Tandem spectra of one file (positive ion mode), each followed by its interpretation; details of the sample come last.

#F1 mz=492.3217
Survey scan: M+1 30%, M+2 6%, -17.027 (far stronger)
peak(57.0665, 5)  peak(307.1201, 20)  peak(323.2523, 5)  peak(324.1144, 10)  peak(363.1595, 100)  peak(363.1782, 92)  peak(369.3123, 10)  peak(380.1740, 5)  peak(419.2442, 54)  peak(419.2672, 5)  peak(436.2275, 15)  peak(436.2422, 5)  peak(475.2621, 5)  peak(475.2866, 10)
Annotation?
Composition C28H47NO4P+; not identified further. Another ion of the same compound would help confirm this. Some main peaks are unassigned, so the spectrum may be mixed. RT = 0.4 min

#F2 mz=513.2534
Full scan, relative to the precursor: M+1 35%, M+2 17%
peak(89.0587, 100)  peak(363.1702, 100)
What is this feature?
C28H43KO4P+; most likely C28H43O4P as [M+K]+. No structure assigned. Likely class: Organic phosphoric acids and derivatives. Another ion of the same compound would help confirm this. (p = 0.83). RT = 0.4 min

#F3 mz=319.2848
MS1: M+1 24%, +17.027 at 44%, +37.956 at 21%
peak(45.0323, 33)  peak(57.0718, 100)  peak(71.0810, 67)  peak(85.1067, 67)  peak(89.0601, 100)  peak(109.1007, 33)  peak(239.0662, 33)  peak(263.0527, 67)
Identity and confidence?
Composition C18H39O4+; not identified further. A better scan would help confirm this. Some main peaks are unassigned, so the spectrum may be mixed. RT = 0.4 min

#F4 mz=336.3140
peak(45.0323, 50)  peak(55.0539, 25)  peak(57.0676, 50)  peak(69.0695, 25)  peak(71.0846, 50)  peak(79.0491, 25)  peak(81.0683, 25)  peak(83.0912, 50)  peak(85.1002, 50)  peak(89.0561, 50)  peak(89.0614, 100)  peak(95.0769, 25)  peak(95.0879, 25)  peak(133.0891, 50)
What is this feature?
Fragments with one fitting formula: 85.1002 C6H13+, 71.0846 C5H11+, 69.0695 C5H9+, 55.0539 C4H7+, 45.0323 C2H5O+. Formula: undetermined. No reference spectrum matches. RT = 0.4 min

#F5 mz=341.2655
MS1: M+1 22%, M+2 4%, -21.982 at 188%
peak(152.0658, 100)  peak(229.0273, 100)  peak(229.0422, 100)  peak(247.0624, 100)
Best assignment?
Composition C18H38NaO4+; not identified further. Another ion of the same compound would help confirm this. RT = 0.4 min

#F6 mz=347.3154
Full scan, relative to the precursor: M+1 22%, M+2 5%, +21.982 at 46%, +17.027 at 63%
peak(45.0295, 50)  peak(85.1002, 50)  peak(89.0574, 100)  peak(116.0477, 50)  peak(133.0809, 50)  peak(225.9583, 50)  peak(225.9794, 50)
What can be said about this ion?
Best ion formula, uncertain: C20H43O4+. Some main peaks are unassigned, so the spectrum may be mixed. RT = 0.4 min

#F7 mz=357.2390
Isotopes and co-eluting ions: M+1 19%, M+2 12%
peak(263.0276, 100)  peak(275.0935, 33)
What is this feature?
Composition C18H38KO4+; not identified further. Another ion of the same compound would help confirm this. Some main peaks are unassigned, so the spectrum may be mixed. RT = 0.4 min

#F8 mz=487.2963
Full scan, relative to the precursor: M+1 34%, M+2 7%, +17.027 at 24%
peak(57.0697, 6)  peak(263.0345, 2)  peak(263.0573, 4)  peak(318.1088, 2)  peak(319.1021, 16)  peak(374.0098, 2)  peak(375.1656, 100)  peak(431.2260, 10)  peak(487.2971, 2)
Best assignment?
Best ion formula, uncertain: C29H41O6+. The selected precursor is its M+2 isotope peak. RT = 0.4 min

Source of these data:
Organism: Homo sapiens
Mass spectrometer: ABI Sciex 6600 TripleTOF
Material: Cultured cells
Strain: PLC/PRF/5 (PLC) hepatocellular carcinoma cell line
Genotype: wild type
Run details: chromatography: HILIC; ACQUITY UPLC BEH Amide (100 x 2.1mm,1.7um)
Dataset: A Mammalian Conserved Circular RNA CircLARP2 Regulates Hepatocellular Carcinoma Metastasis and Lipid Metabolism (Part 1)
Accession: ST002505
